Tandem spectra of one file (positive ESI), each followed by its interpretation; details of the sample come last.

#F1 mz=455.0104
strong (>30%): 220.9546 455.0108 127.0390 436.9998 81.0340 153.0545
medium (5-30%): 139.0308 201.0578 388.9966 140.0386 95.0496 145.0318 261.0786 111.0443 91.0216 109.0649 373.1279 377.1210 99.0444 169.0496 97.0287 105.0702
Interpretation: Fragments with one fitting formula: 169.0496 C8H9O4+, 153.0545 C8H9O3+, 127.0390 C6H7O3+, 111.0443 C6H7O2+, 109.0649 C7H9O+, 105.0702 C8H9+, 99.0444 C5H7O2+, 97.0287 C5H5O2+, 95.0496 C6H7O+, 81.0340 C5H5O+. tR 4.4 min.

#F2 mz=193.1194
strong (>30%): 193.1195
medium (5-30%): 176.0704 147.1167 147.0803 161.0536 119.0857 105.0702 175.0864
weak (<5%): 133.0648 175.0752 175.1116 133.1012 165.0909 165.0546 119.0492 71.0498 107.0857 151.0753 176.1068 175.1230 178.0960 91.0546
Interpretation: Tentative composition C8H13N6+. This spectrum alone may not be enough to confirm it. tR 2.1 min.

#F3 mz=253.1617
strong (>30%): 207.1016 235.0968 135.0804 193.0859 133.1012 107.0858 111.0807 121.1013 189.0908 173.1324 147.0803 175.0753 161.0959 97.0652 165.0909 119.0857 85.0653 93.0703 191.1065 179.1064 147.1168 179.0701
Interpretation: Fragments with one fitting formula: 147.1168 C11H15+, 135.0804 C9H11O+, 133.1012 C10H13+, 121.1013 C9H13+, 119.0857 C9H11+, 111.0807 C7H11O+, 107.0858 C8H11+, 97.0652 C6H9O+, 93.0703 C7H9+, 85.0653 C5H9O+. tR 3.2 min.

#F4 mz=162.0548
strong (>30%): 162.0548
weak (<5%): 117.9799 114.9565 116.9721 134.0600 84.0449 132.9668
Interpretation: Tentative composition C9H8NO2+. tR 1.8 min.

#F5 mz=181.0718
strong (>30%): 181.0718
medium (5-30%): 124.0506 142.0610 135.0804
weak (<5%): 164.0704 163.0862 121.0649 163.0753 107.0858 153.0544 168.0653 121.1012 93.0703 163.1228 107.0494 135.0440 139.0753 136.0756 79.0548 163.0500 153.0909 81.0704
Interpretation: Ion C7H9N4O2+, likely [M+H]+ of C7H8N4O2; structure open. tR 2.0 min.

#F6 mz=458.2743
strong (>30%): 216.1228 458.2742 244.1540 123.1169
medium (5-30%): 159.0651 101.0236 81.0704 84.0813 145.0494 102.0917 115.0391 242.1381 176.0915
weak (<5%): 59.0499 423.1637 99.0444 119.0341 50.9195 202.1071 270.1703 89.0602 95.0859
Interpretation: [M+H]+ of C23H39NO8; best candidate, uncertain: CCCOC(=O)CCC(=O)OC1CC(C)(C)N(CCOC(=O)CCC(=O)OC)C(C)(C)C1. tR 5.1 min.
Ranked candidates for C23H39NO8 [M+H]+: CCCOC(=O)CCC(=O)OC1CC(C)(C)N(CCOC(=O)CCC(=O)OC)C(C)(C)C1 (63%) | none of these (37%)
Peaks: 59.0499 = C3H7O+ | 81.0704 = C6H9+ | 84.0813 = C5H10N+ | 101.0236 = C4H5O3+ | 102.0917 = C5H12NO+ | 115.0391 = C5H7O3+ | 123.1169 = C9H15+ | 145.0494 = C6H9O4+ | 159.0651 = C7H11O4+ | 176.0915 = C7H14NO4+ | 216.1228 = C10H18NO4+ | 242.1381 = C12H20NO4+ | 244.1540 = C12H22NO4+ | 458.2742 = C23H40NO8+ precursor

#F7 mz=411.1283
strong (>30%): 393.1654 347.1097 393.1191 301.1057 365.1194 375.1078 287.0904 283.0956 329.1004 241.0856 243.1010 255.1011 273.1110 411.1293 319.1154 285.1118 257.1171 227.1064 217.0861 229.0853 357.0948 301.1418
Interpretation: Tentative composition C19H23O10+. This spectrum alone may not be enough to confirm it. tR 2.8 min.

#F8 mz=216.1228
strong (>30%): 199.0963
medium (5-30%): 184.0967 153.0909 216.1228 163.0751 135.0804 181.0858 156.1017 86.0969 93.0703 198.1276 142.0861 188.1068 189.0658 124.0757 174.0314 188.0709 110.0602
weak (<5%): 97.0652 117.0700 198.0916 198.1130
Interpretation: Ion formula C10H18NO4+; adduct and structure open. A better scan would help confirm this. tR 3.0 min.
Peaks: 93.0703 = C7H9+ | 97.0652 = C6H9O+ | 117.0700 = C9H9+ (loss of CH9NO4) | 135.0804 = C9H11O+ (loss of CH7NO3) | 153.0909 = C9H13O2+ (loss of CH5NO2) | 156.1017 = C8H14NO2+ (loss of C2H4O2) | 163.0751 = C10H11O2+ (loss of 2 H2O + NH3) | 181.0858 = C10H13O3+ (loss of H2O + NH3) | 184.0967 = C9H14NO3+ (loss of CH4O) | 198.1130 = C10H16NO3+ (loss of H2O) | 199.0963 = C10H15O4+ (loss of NH3) | 216.1228 = C10H18NO4+ precursor

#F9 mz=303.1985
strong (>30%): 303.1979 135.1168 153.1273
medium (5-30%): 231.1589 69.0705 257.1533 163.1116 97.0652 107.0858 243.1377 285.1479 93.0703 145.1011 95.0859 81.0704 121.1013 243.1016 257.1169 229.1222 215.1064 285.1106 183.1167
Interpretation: Fragments with one fitting formula: 153.1273 C10H17O+, 97.0652 C6H9O+, 95.0859 C7H11+, 93.0703 C7H9+, 81.0704 C6H9+. tR 5.7 min.

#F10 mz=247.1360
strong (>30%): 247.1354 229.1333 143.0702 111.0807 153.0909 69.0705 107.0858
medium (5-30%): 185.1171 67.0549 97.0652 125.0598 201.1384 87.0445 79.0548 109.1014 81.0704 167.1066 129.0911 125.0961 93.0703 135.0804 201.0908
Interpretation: Fragments with one fitting formula: 143.0702 C7H11O3+, 129.0911 C7H13O2+, 125.0961 C8H13O+, 111.0807 C7H11O+, 109.1014 C8H13+, 97.0652 C6H9O+, 87.0445 C4H7O2+, 81.0704 C6H9+. tR 2.8 min.

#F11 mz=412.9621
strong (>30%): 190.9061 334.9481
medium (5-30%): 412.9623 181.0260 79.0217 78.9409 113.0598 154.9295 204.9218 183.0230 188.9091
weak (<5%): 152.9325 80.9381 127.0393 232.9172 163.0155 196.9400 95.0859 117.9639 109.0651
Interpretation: Reads as inorganic or metal-containing ion. tR 5.7 min.

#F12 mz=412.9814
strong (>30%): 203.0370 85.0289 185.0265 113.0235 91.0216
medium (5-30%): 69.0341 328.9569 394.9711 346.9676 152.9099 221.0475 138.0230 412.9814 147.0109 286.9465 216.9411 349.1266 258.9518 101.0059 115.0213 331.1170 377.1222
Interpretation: Reads as metal adduct ion. tR 3.7 min.

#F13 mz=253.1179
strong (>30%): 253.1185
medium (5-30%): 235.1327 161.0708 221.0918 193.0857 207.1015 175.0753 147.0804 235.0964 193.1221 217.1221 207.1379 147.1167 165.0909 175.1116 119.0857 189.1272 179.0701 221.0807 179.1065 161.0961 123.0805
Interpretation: Ion C12H17N2O4+, likely [M+H]+ of C12H16N2O4; structure open. tR 4.9 min.
Peaks: 119.0857 = C9H11+ | 123.0805 = C8H11O+ | 147.0804 = C10H11O+ | 147.1167 = C11H15+ | 161.0708 = C9H9N2O+ (loss of C3H8O3) | 161.0961 = C11H13O+ (loss of CH4N2O3) | 165.0909 = C10H13O2+ (loss of C2H4N2O2) | 175.0753 = C11H11O2+ (loss of CH6N2O2) | 179.0701 = C10H11O3+ (loss of C2H6N2O) | 179.1065 = C11H15O2+ (loss of CH2N2O2) | 193.0857 = C11H13O3+ (loss of CH4N2O) | 221.0918 = C11H13N2O3+ (loss of CH4O) | 253.1185 = C12H17N2O4+ precursor

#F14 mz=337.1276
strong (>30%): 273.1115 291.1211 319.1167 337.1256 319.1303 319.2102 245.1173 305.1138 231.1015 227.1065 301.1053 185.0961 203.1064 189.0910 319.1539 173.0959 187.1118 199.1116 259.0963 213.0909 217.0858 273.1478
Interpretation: Ion formula C17H21O7+; adduct and structure open. tR 3.4 min.
Peaks: 173.0959 = C12H13O+ | 185.0961 = C13H13O+ | 187.1118 = C13H15O+ | 189.0910 = C12H13O2+ | 199.1116 = C14H15O+ | 203.1064 = C13H15O2+ | 213.0909 = C14H13O2+ | 217.0858 = C13H13O3+ | 227.1065 = C15H15O2+ | 231.1015 = C14H15O3+ | 245.1173 = C15H17O3+ (loss of C2H4O4) | 259.0963 = C15H15O4+ (loss of C2H6O3) | 337.1256 = C17H21O7+ precursor

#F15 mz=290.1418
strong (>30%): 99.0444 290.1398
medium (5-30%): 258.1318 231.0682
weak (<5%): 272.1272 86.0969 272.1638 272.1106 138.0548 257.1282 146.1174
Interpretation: Candidate ion formulas, none certain: C13H24NO4S+ (42% of fragment height). Top candidate: [M+H]+ of C13H23NO4S. If C13H24NO4S+: fragment formulas: 231.0682 C10H15O4S+, 99.0444 C5H7O2+. tR 2.8 min.

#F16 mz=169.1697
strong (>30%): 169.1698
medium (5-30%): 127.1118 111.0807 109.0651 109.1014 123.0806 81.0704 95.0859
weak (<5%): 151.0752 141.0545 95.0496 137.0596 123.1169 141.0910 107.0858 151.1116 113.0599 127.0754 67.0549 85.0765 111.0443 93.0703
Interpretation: Tentative composition C10H21N2+. Another ion of the same compound would help confirm this. tR 3.9 min.

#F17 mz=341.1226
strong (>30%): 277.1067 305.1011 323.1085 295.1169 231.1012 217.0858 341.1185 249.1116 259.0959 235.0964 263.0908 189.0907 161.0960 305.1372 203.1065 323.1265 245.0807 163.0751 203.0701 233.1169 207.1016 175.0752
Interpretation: Ion C16H21O8+, likely [M+H]+ of C16H20O8; structure open. tR 3.3 min.
Peaks: 161.0960 = C11H13O+ | 163.0751 = C10H11O2+ | 175.0752 = C11H11O2+ | 189.0907 = C12H13O2+ | 203.0701 = C12H11O3+ | 203.1065 = C13H15O2+ | 207.1016 = C12H15O3+ | 217.0858 = C13H13O3+ | 231.1012 = C14H15O3+ | 233.1169 = C14H17O3+ | 235.0964 = C13H15O4+ | 245.0807 = C14H13O4+ (loss of C2H8O4) | 249.1116 = C14H17O4+ (loss of C2H4O4) | 277.1067 = C15H17O5+ (loss of CH2O2 + H2O)

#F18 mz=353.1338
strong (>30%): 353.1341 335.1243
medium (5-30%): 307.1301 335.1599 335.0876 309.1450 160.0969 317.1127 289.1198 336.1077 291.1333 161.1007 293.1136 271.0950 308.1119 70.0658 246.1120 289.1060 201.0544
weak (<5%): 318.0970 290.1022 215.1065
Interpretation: Tentative composition C16H21N2O7+. tR 1.9 min.
Ranked candidates for C16H20N2O7 [M+H]+: O=C(O)C1=NC(C(=O)O)CC(C=CN2CCCC2C(=O)OCCO)=C1 (in silico) (11%) | none of these (89%)
Peaks: 70.0658 = C4H8N+ | 160.0969 = C7H14NO3+ | 201.0544 = C12H9O3+ | 215.1065 = C14H15O2+ | 246.1120 = C14H16NO3+ | 289.1198 = C15H17N2O4+ (loss of CH2O2 + H2O) | 290.1022 = C15H16NO5+ (loss of CH5NO2) | 293.1136 = C14H17N2O5+ (loss of C2H4O2) | 307.1301 = C15H19N2O5+ (loss of CH2O2) | 309.1450 = C15H21N2O5+ (loss of CO2) | 318.0970 = C16H16NO6+ (loss of H2O + NH3) | 335.1243 = C16H19N2O6+ (loss of H2O) | 336.1077 = C16H18NO7+ (loss of NH3) | 353.1341 = C16H21N2O7+ precursor

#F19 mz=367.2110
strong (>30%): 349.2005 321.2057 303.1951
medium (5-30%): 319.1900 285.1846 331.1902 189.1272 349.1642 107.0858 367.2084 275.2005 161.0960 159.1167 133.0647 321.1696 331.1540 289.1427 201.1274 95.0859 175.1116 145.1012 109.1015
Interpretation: Ion C20H31O6+, likely [M+H]+ of C20H30O6; structure open. tR 5.9 min.
Peaks: 95.0859 = C7H11+ | 107.0858 = C8H11+ | 109.1015 = C8H13+ | 133.0647 = C9H9O+ | 145.1012 = C11H13+ | 159.1167 = C12H15+ | 161.0960 = C11H13O+ | 175.1116 = C12H15O+ | 189.1272 = C13H17O+ | 201.1274 = C14H17O+ | 275.2005 = C18H27O2+ (loss of C2H4O4) | 285.1846 = C19H25O2+ (loss of CH6O4) | 303.1951 = C19H27O3+ (loss of CH2O2 + H2O) | 319.1900 = C19H27O4+ (loss of CH4O2) | 321.1696 = C18H25O5+ (loss of C2H6O) | 321.2057 = C19H29O4+ (loss of CH2O2) | 331.1902 = C20H27O4+ (loss of 2 H2O) | 367.2084 = C20H31O6+ precursor

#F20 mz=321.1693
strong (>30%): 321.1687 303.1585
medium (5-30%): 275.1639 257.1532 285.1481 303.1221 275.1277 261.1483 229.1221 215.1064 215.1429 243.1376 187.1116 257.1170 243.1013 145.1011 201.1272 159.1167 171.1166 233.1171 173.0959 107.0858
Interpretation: Ion C18H25O5+, likely [M+H]+ of C18H24O5; structure open. tR 5.8 min.
Peaks: 107.0858 = C8H11+ | 145.1011 = C11H13+ | 159.1167 = C12H15+ | 171.1166 = C13H15+ | 173.0959 = C12H13O+ | 187.1116 = C13H15O+ | 201.1272 = C14H17O+ | 215.1064 = C14H15O2+ | 215.1429 = C15H19O+ | 229.1221 = C15H17O2+ (loss of C3H8O3) | 233.1171 = C14H17O3+ (loss of C4H8O2) | 243.1013 = C15H15O3+ (loss of C3H10O2) | 243.1376 = C16H19O2+ (loss of C2H6O3) | 257.1170 = C16H17O3+ (loss of C2H8O2) | 257.1532 = C17H21O2+ (loss of CH2O2 + H2O) | 261.1483 = C16H21O3+ (loss of C2H4O2) | 275.1277 = C16H19O4+ (loss of C2H6O) | 275.1639 = C17H23O3+ (loss of CH2O2) | 285.1481 = C18H21O3+ (loss of 2 H2O) | 321.1687 = C18H25O5+ precursor

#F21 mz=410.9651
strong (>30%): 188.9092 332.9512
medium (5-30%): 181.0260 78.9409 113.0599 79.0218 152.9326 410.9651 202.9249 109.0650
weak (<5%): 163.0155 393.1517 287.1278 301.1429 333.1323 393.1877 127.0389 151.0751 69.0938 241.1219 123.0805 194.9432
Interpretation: Fragments with one fitting formula: 113.0599 C6H9O2+, 109.0650 C7H9O+. tR 5.7 min.

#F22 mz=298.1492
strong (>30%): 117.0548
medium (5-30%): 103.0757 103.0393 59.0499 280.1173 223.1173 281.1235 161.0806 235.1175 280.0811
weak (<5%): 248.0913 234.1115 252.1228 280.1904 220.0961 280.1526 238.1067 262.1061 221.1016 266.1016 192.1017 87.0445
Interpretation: [M+NH4]+ of C11H20O8; best candidate, uncertain: COC(=O)COCCOCCOCCOCC(=O)O. Likely class: Carboxylic acids and derivatives. tR 2.9 min.
Ranked candidates for C11H20O8 [M+NH4]+: COC(=O)COCCOCCOCCOCC(=O)O (54%) | none of these (46%)
Peaks: 59.0499 = C3H7O+ | 103.0393 = C4H7O3+ | 103.0757 = C5H11O2+ | 117.0548 = C5H9O3+ | 161.0806 = C7H13O4+ | 223.1173 = C9H19O6+ (loss of C2H5NO2) | 235.1175 = C10H19O6+ (loss of CH5NO2) | 281.1235 = C11H21O8+ (loss of NH3)

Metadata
Source given for the study: environmental samples
Preparation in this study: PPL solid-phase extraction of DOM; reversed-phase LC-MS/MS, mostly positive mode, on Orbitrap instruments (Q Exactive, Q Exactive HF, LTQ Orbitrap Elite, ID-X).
Run details: material: algae extract 45% in marine DOM; method: laboratory 9; extract: PPL solid-phase extraction
Project: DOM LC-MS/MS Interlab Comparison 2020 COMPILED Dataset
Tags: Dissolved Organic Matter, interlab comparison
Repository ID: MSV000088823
